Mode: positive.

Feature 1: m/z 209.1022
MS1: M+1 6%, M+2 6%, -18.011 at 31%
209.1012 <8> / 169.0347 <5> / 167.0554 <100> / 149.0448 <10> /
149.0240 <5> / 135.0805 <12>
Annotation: Tentative composition C8H17O6+. It comes off at 2.1 min.
Chance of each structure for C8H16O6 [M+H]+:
propan-2-yl (2S,3R,4R)-2,3,4,5-tetrahydroxypentanoate, CC(C)OC(=O)C(O)C(O)C(O)CO 0.19
something else 0.81
Peak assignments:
m/z 209.1012 C8H17O6+ (precursor)
m/z 167.0554 C5H11O6+
m/z 149.0448 C5H9O5+

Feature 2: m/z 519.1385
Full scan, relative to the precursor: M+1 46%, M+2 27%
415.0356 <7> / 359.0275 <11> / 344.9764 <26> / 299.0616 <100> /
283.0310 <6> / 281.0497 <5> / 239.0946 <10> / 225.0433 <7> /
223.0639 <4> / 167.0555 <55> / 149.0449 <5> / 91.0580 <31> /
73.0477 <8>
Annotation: Reads as siloxane background ion. It comes off at 2.1 min.

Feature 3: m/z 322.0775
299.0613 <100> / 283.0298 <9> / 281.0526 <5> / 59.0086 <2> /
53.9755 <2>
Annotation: Reads as siloxane background ion. It comes off at 2.1 min.

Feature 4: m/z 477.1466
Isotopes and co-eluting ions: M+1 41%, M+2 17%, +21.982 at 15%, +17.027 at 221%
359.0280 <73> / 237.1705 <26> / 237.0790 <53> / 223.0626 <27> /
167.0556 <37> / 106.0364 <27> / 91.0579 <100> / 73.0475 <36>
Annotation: Reads as siloxane background ion. It comes off at 2.1 min.

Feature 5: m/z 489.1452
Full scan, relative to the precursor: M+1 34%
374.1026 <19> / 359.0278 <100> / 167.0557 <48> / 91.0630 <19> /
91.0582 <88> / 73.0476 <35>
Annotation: Reads as siloxane background ion. It comes off at 2.2 min.

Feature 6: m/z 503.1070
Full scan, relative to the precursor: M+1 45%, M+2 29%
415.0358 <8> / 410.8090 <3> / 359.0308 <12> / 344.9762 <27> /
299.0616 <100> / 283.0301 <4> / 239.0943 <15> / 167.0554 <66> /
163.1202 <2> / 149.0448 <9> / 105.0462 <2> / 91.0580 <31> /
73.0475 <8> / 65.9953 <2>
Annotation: Reads as siloxane background ion. It comes off at 2.2 min.

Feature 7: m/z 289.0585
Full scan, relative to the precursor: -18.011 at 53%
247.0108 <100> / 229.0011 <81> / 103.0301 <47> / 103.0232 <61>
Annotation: Tentative composition C11H14ClN2O5+. A better scan would help confirm this. It comes off at 2.1 min.
Peak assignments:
m/z 247.0108 C8H8ClN2O5+
m/z 229.0011 C8H6ClN2O4+

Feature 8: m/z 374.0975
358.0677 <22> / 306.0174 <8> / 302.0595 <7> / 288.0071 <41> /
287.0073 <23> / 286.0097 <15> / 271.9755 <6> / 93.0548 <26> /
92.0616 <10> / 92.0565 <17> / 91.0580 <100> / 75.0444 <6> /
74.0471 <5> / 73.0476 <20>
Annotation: Candidate ion formulas, none certain: C15H18F2N3O4S+ 0.72. If right, neutral C15H17F2N3O4S, [M+H]+. Under C15H18F2N3O4S+: assigned ions: 358.0677 C14H14F2N3O4S+, 302.0595 C11H13FN3O4S+, 286.0097 C10H6F2N3O3S+, 93.0548 C3H9O3+, 91.0580 C4H11S+, 75.0444 C3H7O2+. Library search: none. It comes off at 2.1 min.

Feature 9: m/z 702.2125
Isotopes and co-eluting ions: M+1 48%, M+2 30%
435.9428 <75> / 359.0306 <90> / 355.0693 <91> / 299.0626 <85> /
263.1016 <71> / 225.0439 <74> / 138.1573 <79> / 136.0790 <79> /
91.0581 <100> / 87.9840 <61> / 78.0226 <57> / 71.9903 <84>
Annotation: Reads as siloxane background ion. A better scan would help confirm this. It comes off at 2.2 min.

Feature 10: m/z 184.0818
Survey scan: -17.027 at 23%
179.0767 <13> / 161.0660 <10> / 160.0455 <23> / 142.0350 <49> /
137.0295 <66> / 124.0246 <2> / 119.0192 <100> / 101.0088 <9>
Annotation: Probably not a sample metabolite as such: magnesium adduct ion, MgC7H14NO3+. It comes off at 2.1 min.

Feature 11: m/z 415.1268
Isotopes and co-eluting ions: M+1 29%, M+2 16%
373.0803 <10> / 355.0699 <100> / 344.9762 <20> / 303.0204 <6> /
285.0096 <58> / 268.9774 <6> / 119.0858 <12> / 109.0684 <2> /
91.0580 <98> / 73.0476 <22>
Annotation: Reads as siloxane background ion. It comes off at 2.1 min.

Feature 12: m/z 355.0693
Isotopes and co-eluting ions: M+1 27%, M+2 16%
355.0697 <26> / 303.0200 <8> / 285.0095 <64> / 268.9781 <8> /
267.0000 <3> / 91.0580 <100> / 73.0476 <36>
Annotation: Reads as siloxane background ion. It comes off at 2.1 min.

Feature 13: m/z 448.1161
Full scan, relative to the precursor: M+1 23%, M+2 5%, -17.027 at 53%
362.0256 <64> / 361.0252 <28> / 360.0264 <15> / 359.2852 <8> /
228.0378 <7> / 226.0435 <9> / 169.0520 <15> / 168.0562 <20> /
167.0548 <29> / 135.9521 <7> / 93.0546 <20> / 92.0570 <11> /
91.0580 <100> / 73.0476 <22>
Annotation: Reads as metal adduct ion. It comes off at 2.1 min.

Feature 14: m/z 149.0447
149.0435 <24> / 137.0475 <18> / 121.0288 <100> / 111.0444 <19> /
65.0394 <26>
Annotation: Tentative composition C5H9O5+. A better scan would help confirm this. It comes off at 2.1 min.

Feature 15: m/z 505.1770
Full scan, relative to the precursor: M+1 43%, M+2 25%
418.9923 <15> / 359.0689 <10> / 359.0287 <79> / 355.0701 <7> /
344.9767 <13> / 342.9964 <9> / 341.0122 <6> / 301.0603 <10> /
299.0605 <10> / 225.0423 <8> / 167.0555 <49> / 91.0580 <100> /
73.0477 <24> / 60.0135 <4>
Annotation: Reads as siloxane background ion. It comes off at 2.1 min.

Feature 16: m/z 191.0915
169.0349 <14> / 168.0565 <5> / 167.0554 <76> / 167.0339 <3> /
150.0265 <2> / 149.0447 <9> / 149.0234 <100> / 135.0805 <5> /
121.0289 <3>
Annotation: Reads as siloxane background ion. The spectrum may be mixed. It comes off at 2.2 min.

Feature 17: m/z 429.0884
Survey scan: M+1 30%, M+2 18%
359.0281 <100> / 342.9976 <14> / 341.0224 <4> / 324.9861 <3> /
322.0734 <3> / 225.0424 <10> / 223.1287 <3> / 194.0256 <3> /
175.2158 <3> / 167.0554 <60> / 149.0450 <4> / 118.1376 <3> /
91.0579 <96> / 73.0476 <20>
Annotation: Reads as siloxane background ion. It comes off at 2.1 min.

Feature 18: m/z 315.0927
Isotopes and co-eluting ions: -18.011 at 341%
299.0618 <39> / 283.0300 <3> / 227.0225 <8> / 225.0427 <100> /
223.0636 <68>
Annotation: Reads as siloxane background ion. It comes off at 2.1 min.

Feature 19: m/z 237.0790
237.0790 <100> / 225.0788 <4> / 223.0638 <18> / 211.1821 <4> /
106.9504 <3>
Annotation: Tentative composition C12H14ClN2O+. It comes off at 2.1 min.
Peak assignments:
m/z 237.0790 C12H14ClN2O+ (precursor)
m/z 223.0638 C11H12ClN2O+

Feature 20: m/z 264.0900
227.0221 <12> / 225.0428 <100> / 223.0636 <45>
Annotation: Reads as siloxane background ion. It comes off at 2.2 min.

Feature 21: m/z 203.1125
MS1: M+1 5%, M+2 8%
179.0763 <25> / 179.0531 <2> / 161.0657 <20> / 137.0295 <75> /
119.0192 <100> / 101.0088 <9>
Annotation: Probably not a sample metabolite as such: magnesium adduct ion, MgC8H19O4+. It comes off at 2.2 min.

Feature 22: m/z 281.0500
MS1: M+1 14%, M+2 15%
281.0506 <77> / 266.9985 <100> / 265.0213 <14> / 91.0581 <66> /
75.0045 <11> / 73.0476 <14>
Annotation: Reads as siloxane background ion. It comes off at 2.2 min.

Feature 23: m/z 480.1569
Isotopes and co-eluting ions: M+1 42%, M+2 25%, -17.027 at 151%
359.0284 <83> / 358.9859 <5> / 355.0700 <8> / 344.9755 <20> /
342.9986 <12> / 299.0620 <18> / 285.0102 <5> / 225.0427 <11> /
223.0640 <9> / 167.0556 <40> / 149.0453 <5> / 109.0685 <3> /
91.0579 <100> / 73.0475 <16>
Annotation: Reads as siloxane background ion. It comes off at 2.1 min.

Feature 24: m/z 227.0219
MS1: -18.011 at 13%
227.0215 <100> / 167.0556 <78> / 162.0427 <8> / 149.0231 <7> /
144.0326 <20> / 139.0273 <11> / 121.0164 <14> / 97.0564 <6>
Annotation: Reads as siloxane background ion. It comes off at 2.2 min.

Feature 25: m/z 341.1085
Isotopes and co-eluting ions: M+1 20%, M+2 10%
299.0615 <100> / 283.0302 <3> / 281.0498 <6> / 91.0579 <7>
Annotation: Reads as siloxane background ion. It comes off at 2.2 min.

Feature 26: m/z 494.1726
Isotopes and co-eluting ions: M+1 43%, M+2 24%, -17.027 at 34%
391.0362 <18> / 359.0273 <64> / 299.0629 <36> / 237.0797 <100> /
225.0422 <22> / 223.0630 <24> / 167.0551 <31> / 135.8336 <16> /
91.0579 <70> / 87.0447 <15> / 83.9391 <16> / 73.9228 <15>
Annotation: Reads as siloxane background ion. It comes off at 2.0 min.

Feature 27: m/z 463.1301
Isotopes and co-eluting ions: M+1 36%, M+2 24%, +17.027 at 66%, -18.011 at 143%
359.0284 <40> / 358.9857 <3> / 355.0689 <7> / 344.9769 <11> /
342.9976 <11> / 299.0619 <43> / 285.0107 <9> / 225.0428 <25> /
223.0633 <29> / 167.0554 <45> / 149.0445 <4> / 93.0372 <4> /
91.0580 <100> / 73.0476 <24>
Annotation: Tentative composition C23H22F3N2O3S+. Class: Organooxygen compounds. It comes off at 2.1 min.
Peak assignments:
m/z 359.0284 C17H9F2N2O3S+
m/z 355.0689 C19H10F3N2O2+
m/z 91.0580 C4H11S+

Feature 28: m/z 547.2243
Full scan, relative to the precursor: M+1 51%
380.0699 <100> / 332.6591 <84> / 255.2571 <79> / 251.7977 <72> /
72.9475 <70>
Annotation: Reads as siloxane background ion. A better scan would help confirm this. It comes off at 2.1 min.

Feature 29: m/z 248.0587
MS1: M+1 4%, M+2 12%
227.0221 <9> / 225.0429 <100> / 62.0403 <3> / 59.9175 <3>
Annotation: Reads as siloxane background ion. A better scan would help confirm this. It comes off at 2.1 min.

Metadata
Species: Homo sapiens
Mass spectrometer: Thermo Scientific Q Exactive Orbitrap
Material: cerebrospinal fluid
Clinical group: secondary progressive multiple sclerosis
Method: lipidomics positive mode
Time: 6 months after transplantation
Treatment: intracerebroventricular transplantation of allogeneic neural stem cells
This injection: time group: FU6
Dataset: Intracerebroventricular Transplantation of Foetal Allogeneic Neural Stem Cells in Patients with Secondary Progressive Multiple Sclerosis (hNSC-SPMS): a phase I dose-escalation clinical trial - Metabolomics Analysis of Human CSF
